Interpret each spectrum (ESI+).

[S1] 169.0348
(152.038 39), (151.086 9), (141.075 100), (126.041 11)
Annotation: Best ion formula, uncertain: C5H5N4O3+. This scan alone may not settle the call. Much of the strong signal is not assigned to this ion. tR 226 s.

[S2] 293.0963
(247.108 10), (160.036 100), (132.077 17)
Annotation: [M+H]+ of C10H16N2O8, probably EDTA, O=C(O)CN(CCN(CC(=O)O)CC(=O)O)CC(=O)O. This scan alone may not settle the call. tR 118 s.
Structure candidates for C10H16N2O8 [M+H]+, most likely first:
- EDTA, O=C(O)CN(CCN(CC(=O)O)CC(=O)O)CC(=O)O 86%
- none of these 14%

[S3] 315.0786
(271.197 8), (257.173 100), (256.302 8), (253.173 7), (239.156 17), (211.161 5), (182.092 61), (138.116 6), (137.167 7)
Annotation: Best ion formula, uncertain: C10H16N2NaO8+. This scan alone may not settle the call. Much of the strong signal is not assigned to this ion. tR 213 s.

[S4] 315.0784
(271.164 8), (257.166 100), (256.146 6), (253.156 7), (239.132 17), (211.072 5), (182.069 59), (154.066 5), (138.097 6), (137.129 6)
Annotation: Best ion formula, uncertain: C10H16N2NaO8+. This scan alone may not settle the call. Much of the strong signal is not assigned to this ion. tR 156 s.

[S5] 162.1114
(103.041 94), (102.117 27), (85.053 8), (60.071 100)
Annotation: Best ion formula, uncertain: C7H16NO3+. This scan alone may not settle the call. Much of the strong signal is not assigned to this ion. tR 125 s.

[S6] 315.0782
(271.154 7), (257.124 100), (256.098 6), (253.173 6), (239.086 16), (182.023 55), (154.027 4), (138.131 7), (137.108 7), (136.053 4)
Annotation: Best ion formula, uncertain: C10H16N2NaO8+. This scan alone may not settle the call. Much of the strong signal is not assigned to this ion. tR 122 s.

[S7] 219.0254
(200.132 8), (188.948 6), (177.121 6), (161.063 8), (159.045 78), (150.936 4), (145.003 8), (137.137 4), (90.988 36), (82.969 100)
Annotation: Reads as inorganic or metal-containing ion. This scan alone may not settle the call. tR 121 s.

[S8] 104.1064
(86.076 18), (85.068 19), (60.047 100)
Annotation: Best ion formula, uncertain: C5H14NO+. This scan alone may not settle the call. Much of the strong signal is not assigned to this ion. tR 113 s.

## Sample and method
Sample origin: Homo sapiens
Acquired on: LTQ Orbitrap Velos (Thermo Scientific)
Material: maternal plasma
Title: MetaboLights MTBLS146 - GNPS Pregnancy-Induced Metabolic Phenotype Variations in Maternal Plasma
